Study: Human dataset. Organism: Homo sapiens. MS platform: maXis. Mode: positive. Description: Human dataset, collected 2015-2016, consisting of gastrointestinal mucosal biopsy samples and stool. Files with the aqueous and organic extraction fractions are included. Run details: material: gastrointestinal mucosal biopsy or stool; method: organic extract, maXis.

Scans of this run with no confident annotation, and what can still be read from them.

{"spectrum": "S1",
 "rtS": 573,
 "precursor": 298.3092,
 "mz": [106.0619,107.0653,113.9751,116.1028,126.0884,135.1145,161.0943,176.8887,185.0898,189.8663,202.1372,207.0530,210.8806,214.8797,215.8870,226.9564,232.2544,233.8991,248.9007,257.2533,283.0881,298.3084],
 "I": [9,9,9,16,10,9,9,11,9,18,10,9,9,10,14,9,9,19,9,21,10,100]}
Best ion formula, uncertain: C19H40NO+. Some main peaks are unassigned, so the spectrum may be mixed.

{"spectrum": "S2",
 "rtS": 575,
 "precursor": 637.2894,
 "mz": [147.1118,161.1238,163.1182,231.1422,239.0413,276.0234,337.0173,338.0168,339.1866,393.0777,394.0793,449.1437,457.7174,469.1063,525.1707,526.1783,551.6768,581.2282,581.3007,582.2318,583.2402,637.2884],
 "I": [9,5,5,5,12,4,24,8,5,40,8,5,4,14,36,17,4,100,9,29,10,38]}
Losses from the precursor: C4H8 to 581.2282. Fragments with one fitting formula: 147.1118 C6H15N2O2+. No confident formula. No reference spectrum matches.

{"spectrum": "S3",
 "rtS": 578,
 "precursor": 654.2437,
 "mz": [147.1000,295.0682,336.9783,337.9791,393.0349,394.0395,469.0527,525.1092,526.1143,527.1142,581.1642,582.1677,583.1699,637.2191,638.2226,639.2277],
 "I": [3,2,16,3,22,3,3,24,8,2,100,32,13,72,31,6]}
Losses from the precursor: NH3 to 637.2191. Tentative formulas, best first: C33H37FN3O10+, score 0.09. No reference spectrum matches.

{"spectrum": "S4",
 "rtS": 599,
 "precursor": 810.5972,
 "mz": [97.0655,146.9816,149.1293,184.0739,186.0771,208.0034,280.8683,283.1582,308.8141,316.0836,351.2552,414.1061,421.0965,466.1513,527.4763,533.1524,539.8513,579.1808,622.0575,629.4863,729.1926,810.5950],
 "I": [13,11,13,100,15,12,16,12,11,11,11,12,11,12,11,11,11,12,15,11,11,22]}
C46H85NO8P+; most likely C46H84NO8P as [M+H]+. No structure assigned. Likely class: Glycerophospholipids. (p = 0.76).
Peaks:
  97.0655: C6H9O+
  810.5950: C46H85NO8P+ (precursor)

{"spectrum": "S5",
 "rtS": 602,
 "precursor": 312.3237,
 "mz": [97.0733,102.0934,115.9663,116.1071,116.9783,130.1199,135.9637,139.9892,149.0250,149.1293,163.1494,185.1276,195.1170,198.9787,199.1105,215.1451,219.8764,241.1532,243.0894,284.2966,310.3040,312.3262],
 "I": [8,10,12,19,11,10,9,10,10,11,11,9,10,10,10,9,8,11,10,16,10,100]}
Best ion formula, uncertain: C20H42NO+. This scan alone may not settle the call.

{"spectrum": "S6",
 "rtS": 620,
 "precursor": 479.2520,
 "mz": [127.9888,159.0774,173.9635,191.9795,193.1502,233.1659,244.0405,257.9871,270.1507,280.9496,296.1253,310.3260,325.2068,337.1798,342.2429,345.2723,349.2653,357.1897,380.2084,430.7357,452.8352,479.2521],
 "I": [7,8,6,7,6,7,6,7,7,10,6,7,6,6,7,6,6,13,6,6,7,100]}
Best ion formula, uncertain: C26H36N2NaO5+. Another ion of the same compound would help confirm this.

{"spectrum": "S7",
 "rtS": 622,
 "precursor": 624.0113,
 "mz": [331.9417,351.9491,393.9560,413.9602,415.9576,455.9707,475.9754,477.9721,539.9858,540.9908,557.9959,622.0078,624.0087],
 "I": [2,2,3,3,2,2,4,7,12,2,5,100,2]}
Reads as inorganic or metal-containing ion. (p = 0.80)

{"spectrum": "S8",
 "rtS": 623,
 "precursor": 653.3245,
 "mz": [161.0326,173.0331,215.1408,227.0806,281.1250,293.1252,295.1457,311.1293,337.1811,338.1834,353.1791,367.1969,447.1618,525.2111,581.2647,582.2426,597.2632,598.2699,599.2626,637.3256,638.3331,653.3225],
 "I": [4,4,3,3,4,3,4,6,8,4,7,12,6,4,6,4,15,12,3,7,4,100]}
Losses from the precursor: C4H8 to 597.2632. No confident formula. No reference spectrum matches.

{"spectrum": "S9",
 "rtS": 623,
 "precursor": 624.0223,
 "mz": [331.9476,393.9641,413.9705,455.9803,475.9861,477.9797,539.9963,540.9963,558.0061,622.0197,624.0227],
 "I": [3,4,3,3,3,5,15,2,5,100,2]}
Reads as inorganic or metal-containing ion. (p = 0.80)

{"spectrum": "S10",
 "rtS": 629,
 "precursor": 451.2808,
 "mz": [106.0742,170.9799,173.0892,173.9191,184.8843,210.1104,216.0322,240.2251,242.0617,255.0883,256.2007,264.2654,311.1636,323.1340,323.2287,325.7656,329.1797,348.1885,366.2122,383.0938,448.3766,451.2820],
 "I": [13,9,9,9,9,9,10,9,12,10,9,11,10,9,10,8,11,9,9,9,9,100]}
Ion formula C22H44O7P+; adduct and structure open. This scan alone may not settle the call.

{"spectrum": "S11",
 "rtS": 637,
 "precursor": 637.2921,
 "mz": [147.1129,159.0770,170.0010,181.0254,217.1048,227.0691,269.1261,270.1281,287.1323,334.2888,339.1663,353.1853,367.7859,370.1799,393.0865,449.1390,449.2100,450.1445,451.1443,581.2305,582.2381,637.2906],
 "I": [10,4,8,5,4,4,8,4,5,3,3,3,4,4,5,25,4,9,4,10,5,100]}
Losses from the precursor: C4H8 to 581.2305. No confident formula. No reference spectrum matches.

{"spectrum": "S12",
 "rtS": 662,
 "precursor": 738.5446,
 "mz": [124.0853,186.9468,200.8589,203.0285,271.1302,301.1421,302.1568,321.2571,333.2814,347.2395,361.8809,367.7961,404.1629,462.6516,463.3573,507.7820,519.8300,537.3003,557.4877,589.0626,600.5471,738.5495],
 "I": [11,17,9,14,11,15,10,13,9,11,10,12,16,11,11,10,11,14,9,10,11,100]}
Ion formula C40H77NNaO9+; adduct and structure open. Another ion of the same compound would help confirm this.

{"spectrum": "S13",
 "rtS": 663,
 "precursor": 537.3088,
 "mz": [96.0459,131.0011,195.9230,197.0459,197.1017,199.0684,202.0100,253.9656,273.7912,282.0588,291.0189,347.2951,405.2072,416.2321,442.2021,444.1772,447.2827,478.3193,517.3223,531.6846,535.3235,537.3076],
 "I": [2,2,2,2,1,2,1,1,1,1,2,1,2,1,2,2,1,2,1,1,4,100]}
Best ion formula, uncertain: C31H47NaO4P+. Another ion of the same compound would help confirm this.

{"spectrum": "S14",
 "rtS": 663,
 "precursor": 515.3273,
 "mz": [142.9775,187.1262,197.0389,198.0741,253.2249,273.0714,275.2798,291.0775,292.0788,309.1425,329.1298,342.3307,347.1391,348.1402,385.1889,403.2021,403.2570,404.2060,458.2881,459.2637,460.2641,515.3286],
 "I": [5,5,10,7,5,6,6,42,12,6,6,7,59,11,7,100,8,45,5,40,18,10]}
C31H48O4P+; most likely C31H47O4P as [M+H]+. No structure assigned. (p = 0.85).
Candidates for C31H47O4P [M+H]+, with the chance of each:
  CC(=O)CP(=O)(Oc1ccc(C(C)(C)C)cc1C(C)(C)C)Oc1ccc(C(C)(C)C)cc1C(C)(C)C (in silico) (0.06)
  CC(C)(C)c1cc2c(c(C(C)(C)C)c1)OP(=O)(O)Oc1c(cc(C(C)(C)C)cc1C(C)(C)C)CCC2 (0.06)
  none of these (0.88)
Peaks:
  291.0775: C15H16O4P+
  329.1298: C19H22O3P+
  347.1391: C19H24O4P+
  385.1889: C23H30O3P+
  403.2021: C23H32O4P+
  459.2637: C27H40O4P+
  515.3286: C31H48O4P+ (precursor)

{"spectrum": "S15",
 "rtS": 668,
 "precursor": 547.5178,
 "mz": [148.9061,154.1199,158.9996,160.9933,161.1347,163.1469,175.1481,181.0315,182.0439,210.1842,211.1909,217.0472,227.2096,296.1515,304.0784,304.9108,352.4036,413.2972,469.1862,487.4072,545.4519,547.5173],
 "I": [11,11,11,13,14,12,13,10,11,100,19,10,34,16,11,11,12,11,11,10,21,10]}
Tentative formulas, best first: C35H67N2O2+, score 0.67. The first would be C35H66N2O2 as [M+H]+. Under C35H67N2O2+: assigned ions: 227.2096 C13H27N2O+, 210.1842 C13H24NO+, 175.1481 C13H19+, 163.1469 C12H19+. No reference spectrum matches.

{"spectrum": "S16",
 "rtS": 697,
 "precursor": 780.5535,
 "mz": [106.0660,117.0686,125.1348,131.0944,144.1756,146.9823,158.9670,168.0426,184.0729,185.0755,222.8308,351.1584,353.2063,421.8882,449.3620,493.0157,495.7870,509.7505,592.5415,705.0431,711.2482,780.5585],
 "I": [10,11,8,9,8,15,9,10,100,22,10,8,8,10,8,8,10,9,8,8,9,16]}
C44H79NO8P+; most likely C44H78NO8P as [M+H]+. No structure assigned. (p = 0.76).
Peaks:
  106.0660: C7H8N+
  117.0686: C9H9+
  144.1756: C9H22N+
  184.0729: C5H15NO4P+
  353.2063: C16H34O6P+
  449.3620: C28H49O4+
  780.5585: C44H79NO8P+ (precursor)

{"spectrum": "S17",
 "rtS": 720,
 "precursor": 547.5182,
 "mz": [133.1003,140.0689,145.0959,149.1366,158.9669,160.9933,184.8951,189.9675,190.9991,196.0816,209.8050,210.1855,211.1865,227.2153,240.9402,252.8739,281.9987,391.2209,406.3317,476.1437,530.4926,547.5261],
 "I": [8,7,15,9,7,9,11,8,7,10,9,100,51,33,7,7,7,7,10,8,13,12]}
Losses from the precursor: NH3 to 530.4926. Fragments with one fitting formula: 145.0959 C6H13N2O2+. No confident formula. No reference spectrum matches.

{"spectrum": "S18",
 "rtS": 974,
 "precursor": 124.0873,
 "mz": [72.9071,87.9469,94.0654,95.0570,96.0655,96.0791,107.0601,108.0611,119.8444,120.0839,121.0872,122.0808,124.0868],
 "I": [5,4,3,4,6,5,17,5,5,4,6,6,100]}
C6H10N3+; most likely C6H9N3 as [M+H]+. No structure assigned.

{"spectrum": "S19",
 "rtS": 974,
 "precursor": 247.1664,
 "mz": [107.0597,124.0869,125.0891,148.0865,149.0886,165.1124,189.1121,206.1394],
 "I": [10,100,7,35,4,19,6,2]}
Best ion formula, uncertain: C12H19N6+. (p = 0.74).
Peaks:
  107.0597: C6H7N2+
  124.0869: C6H10N3+
  148.0865: C8H10N3+
  165.1124: C8H13N4+
  189.1121: C10H13N4+

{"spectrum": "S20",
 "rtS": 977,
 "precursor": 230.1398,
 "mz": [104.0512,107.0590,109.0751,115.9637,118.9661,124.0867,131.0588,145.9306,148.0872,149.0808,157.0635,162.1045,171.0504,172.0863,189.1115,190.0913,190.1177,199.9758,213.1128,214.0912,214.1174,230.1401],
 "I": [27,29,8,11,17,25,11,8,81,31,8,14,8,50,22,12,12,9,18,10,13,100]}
[M+H]+ of C12H15N5; best candidate, uncertain: Cc1cc(Nc2cc(C)nc(C)n2)nc(C)n1. This scan alone may not settle the call. (p = 0.56).
Candidates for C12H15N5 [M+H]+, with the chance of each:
  Cc1cc(Nc2cc(C)nc(C)n2)nc(C)n1 (0.56)
  Cc1cc(C)nc(Nc2nc(C)cc(C)n2)n1 (0.04)
  none of these (0.40)
Peaks:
  107.0590: C6H7N2+
  109.0751: C6H9N2+
  124.0867: C6H10N3+
  131.0588: C8H7N2+
  148.0872: C8H10N3+
  149.0808: C7H9N4+
  172.0863: C10H10N3+
  189.1115: C10H13N4+
  213.1128: C12H13N4+
  230.1401: C12H16N5+ (precursor)

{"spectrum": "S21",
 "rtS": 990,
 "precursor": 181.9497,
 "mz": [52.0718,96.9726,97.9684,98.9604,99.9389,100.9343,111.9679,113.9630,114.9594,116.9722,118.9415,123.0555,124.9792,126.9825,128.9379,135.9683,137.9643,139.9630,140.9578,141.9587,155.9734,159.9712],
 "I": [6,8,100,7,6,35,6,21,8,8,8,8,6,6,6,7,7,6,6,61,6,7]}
Reads as inorganic or metal-containing ion. (p = 0.80)

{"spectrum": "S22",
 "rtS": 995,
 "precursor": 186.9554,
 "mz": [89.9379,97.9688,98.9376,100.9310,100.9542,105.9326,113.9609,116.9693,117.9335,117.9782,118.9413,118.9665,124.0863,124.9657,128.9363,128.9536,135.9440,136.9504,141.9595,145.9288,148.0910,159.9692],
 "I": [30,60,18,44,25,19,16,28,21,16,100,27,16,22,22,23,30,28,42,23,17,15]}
Reads as inorganic or metal-containing ion. (p = 0.80)
